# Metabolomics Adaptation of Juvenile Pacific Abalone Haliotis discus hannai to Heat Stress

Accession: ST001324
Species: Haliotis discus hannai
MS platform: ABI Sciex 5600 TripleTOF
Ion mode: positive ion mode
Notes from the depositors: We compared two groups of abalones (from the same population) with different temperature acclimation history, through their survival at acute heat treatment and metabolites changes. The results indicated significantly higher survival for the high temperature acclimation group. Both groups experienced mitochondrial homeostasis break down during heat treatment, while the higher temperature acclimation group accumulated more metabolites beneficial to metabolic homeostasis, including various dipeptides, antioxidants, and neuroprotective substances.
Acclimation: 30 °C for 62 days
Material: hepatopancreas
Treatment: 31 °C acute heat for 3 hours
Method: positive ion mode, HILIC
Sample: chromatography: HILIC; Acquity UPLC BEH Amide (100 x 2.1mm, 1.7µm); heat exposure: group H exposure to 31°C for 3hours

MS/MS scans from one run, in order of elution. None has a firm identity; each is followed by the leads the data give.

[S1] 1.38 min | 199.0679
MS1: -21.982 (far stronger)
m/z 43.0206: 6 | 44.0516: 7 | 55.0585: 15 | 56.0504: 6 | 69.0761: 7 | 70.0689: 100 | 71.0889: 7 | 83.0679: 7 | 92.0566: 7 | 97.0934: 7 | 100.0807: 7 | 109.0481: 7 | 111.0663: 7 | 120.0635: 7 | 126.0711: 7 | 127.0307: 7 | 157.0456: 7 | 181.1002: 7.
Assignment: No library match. No formula scored well. Fragments with one fitting formula: 56.0504 C3H6N+.

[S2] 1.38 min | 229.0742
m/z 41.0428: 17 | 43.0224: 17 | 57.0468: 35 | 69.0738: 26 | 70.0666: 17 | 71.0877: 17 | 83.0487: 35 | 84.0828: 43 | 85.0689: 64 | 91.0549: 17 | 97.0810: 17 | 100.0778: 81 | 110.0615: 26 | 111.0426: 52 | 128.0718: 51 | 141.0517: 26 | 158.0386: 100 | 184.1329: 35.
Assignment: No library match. No formula scored well. Fragments with one fitting formula: 100.0778 C5H10NO+, 84.0828 C5H10N+, 70.0666 C4H8N+.

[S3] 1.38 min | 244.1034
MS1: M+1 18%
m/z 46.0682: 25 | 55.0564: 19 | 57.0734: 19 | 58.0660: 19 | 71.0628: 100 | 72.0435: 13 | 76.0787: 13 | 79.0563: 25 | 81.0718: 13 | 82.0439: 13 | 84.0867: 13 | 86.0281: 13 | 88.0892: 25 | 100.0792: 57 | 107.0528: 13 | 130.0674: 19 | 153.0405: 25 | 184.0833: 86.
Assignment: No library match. No formula scored well. Losses from the precursor: C2H4O2 to 184.0833, C3H9NO2 to 153.0405. Fragments with one fitting formula: 88.0892 C3H10N3+, 81.0718 C6H9+, 79.0563 C6H7+, 72.0435 C3H6NO+, 58.0660 C3H8N+.

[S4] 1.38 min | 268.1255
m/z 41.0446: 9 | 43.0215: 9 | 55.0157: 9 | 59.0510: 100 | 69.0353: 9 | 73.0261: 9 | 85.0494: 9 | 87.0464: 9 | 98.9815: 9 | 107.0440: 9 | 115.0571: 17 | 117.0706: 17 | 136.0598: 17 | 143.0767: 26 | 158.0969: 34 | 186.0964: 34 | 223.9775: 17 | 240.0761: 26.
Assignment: The ion is C10H19N3NaO4+. Another ion of the same compound would help confirm this.

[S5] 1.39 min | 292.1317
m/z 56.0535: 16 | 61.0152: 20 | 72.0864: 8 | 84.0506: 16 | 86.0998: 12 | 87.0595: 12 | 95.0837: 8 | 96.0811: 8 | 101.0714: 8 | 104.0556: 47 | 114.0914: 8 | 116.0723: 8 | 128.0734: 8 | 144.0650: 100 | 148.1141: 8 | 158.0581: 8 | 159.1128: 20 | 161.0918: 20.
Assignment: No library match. No formula scored well. Fragments with one fitting formula: 161.0918 C6H13N2O3+, 148.1141 C10H14N+, 116.0723 C5H10NO2+, 101.0714 C4H9N2O+.

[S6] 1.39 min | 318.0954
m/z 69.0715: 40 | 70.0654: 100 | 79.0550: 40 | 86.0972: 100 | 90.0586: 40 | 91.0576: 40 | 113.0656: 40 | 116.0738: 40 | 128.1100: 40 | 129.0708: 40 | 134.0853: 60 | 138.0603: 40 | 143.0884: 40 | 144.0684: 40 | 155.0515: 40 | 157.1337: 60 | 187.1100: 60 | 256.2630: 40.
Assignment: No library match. No formula scored well. Fragments with one fitting formula: 86.0972 C5H12N+, 79.0550 C6H7+, 70.0654 C4H8N+, 69.0715 C5H9+. The spectrum may be mixed.

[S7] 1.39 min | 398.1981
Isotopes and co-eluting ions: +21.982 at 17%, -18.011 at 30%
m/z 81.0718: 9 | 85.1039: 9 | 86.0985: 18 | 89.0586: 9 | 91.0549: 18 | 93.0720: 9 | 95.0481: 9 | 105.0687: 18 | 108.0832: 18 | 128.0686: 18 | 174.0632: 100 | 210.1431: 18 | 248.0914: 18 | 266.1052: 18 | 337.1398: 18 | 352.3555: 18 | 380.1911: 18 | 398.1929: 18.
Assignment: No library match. No formula scored well. Losses from the precursor: H2O to 380.1911. Fragments with one fitting formula: 108.0832 C7H10N+, 93.0720 C7H9+, 86.0985 C5H12N+, 81.0718 C6H9+.

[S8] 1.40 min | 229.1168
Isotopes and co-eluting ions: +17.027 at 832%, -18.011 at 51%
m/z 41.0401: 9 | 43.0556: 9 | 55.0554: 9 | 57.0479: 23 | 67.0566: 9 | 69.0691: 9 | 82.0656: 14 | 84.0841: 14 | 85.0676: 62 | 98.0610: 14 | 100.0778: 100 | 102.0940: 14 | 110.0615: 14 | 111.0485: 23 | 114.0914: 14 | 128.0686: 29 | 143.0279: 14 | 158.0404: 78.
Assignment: The ion is C10H17N2O4+. Another ion of the same compound would help confirm this. Much of the strong signal is not assigned to this ion.

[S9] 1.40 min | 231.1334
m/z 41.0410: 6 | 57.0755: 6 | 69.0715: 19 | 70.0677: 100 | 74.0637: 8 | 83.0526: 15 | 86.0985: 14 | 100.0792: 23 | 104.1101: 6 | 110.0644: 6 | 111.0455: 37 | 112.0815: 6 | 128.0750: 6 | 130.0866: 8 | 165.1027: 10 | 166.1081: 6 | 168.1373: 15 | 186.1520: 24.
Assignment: Likely formula C10H18N2O4 ([M+H]+, ion C10H19N2O4+). Much of the strong signal is not assigned to this ion.

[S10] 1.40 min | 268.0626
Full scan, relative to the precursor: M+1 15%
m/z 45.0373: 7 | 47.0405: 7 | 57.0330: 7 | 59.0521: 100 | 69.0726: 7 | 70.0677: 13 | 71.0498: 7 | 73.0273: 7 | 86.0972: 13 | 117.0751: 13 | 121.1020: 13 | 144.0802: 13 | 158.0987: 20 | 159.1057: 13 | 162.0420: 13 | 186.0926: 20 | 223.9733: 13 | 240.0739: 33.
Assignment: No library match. No formula scored well. Fragments with one fitting formula: 86.0972 C5H12N+, 57.0330 C3H5O+.

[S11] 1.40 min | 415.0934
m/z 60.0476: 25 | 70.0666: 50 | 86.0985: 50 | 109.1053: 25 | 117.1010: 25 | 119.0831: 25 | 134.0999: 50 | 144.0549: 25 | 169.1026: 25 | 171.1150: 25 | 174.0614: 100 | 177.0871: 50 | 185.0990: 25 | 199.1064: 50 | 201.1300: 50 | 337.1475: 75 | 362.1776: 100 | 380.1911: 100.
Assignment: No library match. No formula scored well. Fragments with one fitting formula: 86.0985 C5H12N+, 70.0666 C4H8N+. The spectrum may be mixed.

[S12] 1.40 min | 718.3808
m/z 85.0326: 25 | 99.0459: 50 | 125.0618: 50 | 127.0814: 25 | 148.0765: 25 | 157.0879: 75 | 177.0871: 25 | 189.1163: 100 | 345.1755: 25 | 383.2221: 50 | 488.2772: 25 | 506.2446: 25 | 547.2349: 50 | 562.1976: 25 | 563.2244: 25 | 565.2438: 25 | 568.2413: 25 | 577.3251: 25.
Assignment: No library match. No formula scored well. Fragments with one fitting formula: 125.0618 C7H9O2+.

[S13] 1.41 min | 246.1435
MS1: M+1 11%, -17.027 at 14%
m/z 55.0575: 11 | 56.0504: 1 | 57.0596: 2 | 59.0522: 1 | 60.0509: 4 | 67.0555: 1 | 70.0302: 6 [C3H4NO+] | 72.0841: 100 | 87.0570: 20 [C3H7N2O+] | 88.0405: 24 [C3H6NO2+] | 98.0277: 2 | 102.0557: 64 [C4H8NO2+] | 113.0268: 5 | 124.0769: 3 | 130.0515: 18 [C5H8NO3+] | 147.0780: 42 [C5H11N2O3+ loss of C5H9NO] | 156.1033: 3 | 169.0955: 4.
Assignment: Likely formula C10H19N3O4 ([M+H]+, ion C10H20N3O4+). Class: Carboxylic acids and derivatives. Confidence 0.97.
Ranked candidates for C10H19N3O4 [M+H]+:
  H-Val-Gln-OH, CC(C)C(N)C(=O)NC(CCC(N)=O)C(=O)O, p=0.10
  COC(=O)C(CC(N)=O)NC(=O)C(N)C(C)C (in silico), p=0.03
  not listed, p=0.87

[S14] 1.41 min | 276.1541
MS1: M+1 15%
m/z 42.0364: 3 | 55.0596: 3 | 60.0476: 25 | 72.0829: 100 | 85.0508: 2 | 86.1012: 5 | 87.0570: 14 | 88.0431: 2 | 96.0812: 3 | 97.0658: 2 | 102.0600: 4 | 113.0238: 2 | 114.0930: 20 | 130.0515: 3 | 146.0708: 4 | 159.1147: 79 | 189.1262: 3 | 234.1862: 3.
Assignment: Likely formula C11H21N3O5 ([M+H]+, ion C11H22N3O5+). Much of the strong signal is not assigned to this ion.

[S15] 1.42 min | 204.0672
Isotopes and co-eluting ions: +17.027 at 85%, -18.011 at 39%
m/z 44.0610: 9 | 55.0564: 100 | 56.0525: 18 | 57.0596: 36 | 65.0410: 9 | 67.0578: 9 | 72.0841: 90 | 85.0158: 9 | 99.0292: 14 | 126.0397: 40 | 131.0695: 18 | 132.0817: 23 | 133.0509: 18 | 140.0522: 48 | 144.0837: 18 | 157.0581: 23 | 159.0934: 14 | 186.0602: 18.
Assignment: Ion formula probably C8H14NO3S+. The call may need more than this one scan. Much of the strong signal is not assigned to this ion.

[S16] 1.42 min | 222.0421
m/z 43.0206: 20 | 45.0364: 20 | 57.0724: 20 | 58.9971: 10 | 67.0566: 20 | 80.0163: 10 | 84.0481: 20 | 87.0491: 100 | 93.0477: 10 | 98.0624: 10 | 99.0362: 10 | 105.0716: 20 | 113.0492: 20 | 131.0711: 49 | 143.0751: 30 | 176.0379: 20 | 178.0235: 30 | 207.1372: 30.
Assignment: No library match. No formula scored well. Losses from the precursor: CH2O2 to 176.0379.

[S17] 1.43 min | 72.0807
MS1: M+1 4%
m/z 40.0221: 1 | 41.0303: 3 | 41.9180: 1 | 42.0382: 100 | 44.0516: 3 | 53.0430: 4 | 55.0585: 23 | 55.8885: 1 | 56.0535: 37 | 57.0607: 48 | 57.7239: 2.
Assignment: Ion formula probably C4H10N+. The call may need more than this one scan. Much of the strong signal is not assigned to this ion.

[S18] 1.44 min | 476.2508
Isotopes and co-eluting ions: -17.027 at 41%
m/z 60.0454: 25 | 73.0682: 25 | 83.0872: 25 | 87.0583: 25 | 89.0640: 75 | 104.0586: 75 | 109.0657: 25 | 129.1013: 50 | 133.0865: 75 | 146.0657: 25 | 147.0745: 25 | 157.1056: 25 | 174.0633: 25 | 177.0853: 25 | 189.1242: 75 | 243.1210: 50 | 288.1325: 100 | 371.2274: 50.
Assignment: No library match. No formula scored well. Fragments with one fitting formula: 83.0872 C6H11+, 60.0454 C2H6NO+.

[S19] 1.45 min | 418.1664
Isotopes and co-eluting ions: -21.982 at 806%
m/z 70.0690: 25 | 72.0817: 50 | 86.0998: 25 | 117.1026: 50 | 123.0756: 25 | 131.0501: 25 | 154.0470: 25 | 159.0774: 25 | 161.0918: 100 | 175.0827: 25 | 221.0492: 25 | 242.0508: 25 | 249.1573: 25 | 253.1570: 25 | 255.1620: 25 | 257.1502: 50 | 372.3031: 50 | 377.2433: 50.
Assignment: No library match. No formula scored well. Fragments with one fitting formula: 161.0918 C6H13N2O3+, 117.1026 C5H13N2O+, 72.0817 C4H10N+.

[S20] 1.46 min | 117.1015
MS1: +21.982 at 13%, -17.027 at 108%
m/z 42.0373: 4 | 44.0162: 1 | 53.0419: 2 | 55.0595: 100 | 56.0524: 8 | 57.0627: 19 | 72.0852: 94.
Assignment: The ion is C5H13N2O+. Much of the strong signal is not assigned to this ion.

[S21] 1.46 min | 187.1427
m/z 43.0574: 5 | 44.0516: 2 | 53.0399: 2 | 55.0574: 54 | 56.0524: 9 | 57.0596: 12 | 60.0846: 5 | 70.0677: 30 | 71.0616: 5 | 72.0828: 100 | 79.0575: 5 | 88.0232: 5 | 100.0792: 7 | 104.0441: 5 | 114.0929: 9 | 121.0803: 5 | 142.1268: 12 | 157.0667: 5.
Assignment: Ion formula probably C9H19N2O2+. Much of the strong signal is not assigned to this ion.

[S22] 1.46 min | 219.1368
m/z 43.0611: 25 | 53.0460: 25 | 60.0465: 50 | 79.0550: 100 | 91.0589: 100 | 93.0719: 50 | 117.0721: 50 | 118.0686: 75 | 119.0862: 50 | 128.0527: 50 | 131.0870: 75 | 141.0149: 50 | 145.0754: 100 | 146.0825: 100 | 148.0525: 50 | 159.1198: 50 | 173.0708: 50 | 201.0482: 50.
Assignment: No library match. No formula scored well. Fragments with one fitting formula: 146.0825 C6H12NO3+, 93.0719 C7H9+, 79.0550 C6H7+.

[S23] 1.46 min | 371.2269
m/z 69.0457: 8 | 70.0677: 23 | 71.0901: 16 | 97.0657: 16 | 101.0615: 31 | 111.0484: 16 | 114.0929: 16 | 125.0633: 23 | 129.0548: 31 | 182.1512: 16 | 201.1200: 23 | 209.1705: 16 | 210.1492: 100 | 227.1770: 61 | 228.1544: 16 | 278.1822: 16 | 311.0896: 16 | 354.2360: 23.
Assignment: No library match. No formula scored well. Fragments with one fitting formula: 69.0457 C3H5N2+.

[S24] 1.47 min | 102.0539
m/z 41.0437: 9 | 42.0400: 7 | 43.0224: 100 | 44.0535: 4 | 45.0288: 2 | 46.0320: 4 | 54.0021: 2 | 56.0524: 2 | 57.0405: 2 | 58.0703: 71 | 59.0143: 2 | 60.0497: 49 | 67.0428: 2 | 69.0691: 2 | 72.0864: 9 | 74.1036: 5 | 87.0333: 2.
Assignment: Ion formula probably C4H8NO2+. Possibly formed in the source. Much of the strong signal is not assigned to this ion.

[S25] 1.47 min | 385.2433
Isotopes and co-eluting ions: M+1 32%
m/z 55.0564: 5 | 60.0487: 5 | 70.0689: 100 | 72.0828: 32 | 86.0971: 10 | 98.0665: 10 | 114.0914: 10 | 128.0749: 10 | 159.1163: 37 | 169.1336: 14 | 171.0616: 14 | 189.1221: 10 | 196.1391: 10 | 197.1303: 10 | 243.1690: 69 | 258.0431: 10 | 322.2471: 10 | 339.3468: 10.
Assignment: Ion formula probably C18H33N4O5+. The call may need more than this one scan.
